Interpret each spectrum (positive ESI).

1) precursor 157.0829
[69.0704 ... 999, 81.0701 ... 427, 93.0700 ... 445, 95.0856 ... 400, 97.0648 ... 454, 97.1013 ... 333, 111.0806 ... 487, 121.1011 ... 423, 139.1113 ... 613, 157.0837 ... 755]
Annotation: Tentative composition C6H14NaO3+. A better scan would help confirm this. Observed at 1.8 min.

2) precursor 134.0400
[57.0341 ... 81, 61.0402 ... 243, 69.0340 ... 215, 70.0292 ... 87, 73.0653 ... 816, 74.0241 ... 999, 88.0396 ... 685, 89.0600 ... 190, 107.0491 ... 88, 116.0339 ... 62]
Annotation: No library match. No formula scored well. Fragments with one fitting formula: 89.0600 C4H9O2+, 73.0653 C4H9O+, 70.0292 C3H4NO+, 57.0341 C3H5O+. Possible markers: 89.0600 (polyethylene glycol unit). Observed at 1.8 min.

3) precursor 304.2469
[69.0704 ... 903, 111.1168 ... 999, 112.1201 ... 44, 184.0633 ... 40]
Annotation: Tentatively 2,2,4-Trimethyl-1,3-pentadienol diisobutyrate, CC(C)C(=O)OCC(C)(C)C(OC(=O)C(C)C)C(C)C (C16H30O4, [M+NH4]+). Likely class: Carboxylic acids and derivatives. Observed at 1.8 min.
Chance of each structure for C16H30O4 [M+NH4]+: 0.64 2,2,4-Trimethyl-1,3-pentadienol diisobutyrate, CC(C)C(=O)OCC(C)(C)C(OC(=O)C(C)C)C(C)C | 0.04 (3-butanoyloxy-2,2,4-trimethylpentyl) butanoate, CCCC(=O)OCC(C)(C)C(OC(=O)CCC)C(C)C | 0.32 not listed
Peak formulas, by exact mass: 111.1168: C8H15+ | 69.0704: C5H9+

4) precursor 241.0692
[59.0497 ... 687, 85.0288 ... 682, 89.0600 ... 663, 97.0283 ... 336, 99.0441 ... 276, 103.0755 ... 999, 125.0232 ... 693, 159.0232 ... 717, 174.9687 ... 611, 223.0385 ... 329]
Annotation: Tentative composition C11H13O6+. Observed at 1.8 min.
Chance of each structure for C11H12O6 [M+H]+: 0.04 COC(=O)CC1=C(C(=O)OC)C2OC=CC2O1 | 0.04 (4-methoxy-6-oxopyran-2-yl)methyl (Z)-3-hydroxybut-2-enoate, COc1cc(COC(=O)C=C(C)O)oc(=O)c1 | 0.03 (5-hydroxy-4-oxopyran-2-yl)methyl 4-oxopentanoate, CC(=O)CCC(=O)OCc1cc(=O)c(O)co1 | 0.89 not listed
Peak formulas, by exact mass: 125.0232: C6H5O3+ | 99.0441: C5H7O2+ | 97.0283: C5H5O2+ | 89.0600: C4H9O2+ | 85.0288: C4H5O2+ | 59.0497: C3H7O+

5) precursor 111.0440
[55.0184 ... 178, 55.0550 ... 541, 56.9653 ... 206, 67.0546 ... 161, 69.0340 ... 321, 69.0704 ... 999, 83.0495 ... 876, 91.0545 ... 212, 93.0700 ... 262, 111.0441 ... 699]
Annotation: C6H7O2+; most likely C6H6O2 as [M+H]+. No structure assigned. Observed at 1.8 min.
Peak formulas, by exact mass: 111.0441: C6H7O2+ precursor | 83.0495: C5H7O+ loss of CO | 69.0340: C4H5O+ loss of C2H2O | 67.0546: C5H7+ loss of CO2 | 55.0550: C4H7+ loss of C2O2 | 55.0184: C3H3O+ loss of C3H4O

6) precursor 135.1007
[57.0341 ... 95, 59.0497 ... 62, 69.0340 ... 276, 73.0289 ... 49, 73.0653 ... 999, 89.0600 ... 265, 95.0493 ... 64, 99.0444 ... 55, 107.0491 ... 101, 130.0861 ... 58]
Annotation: Likely 2-(2-Ethoxyethoxy)ethanol, CCOCCOCCO (C6H14O3, [M+H]+). Likely class: Organooxygen compounds. Observed at 1.8 min.
Chance of each structure for C6H14O3 [M+H]+: 0.77 2-(2-Ethoxyethoxy)ethanol, CCOCCOCCO | 0.23 not listed
Peak formulas, by exact mass: 89.0600: C4H9O2+ loss of C2H6O | 73.0653: C4H9O+ from *CCOCC | 73.0289: C3H5O2+ loss of C3H10O | 69.0340: C4H5O+ loss of C2H10O2 | 59.0497: C3H7O+ loss of C3H8O2 | 57.0341: C3H5O+ loss of C3H10O2

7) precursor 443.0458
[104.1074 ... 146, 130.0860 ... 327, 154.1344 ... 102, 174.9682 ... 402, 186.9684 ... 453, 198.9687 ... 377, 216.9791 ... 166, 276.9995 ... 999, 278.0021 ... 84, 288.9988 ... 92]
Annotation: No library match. No formula scored well. Fragments with one fitting formula: 104.1074 C5H14NO+. Observed at 1.9 min.

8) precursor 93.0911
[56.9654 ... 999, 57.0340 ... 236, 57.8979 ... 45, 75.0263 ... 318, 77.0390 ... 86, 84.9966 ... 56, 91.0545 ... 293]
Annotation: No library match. No formula scored well. Observed at 1.9 min.

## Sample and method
The study covers: Bacteria, Fungi
MS platform: Q Exactive Plus
Run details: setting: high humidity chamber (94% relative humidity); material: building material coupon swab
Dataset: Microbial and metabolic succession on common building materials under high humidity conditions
Keywords: metabolomics, built environment
Accession: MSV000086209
